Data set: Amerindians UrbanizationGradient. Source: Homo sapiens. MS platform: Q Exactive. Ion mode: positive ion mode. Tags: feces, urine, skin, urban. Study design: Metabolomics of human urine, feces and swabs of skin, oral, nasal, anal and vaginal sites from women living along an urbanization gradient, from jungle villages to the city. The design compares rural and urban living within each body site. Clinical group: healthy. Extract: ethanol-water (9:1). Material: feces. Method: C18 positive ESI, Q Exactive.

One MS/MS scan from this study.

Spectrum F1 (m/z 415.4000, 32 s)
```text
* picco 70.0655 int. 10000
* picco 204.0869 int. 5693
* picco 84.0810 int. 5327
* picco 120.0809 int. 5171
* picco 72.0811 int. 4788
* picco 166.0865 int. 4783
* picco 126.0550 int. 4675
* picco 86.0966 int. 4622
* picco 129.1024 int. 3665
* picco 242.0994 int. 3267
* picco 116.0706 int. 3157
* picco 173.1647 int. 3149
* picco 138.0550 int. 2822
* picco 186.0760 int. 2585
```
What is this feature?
Fragments with one fitting formula: 120.0809 C8H10N+, 116.0706 C5H10NO2+, 86.0966 C5H12N+, 84.0810 C5H10N+, 72.0811 C4H10N+, 70.0655 C4H8N+. Often a marker: 120.0809 (phenylalanine immonium), 86.0966 (leucine or isoleucine immonium), 84.0810 (lysine or pipecolate immonium); isomers are possible.
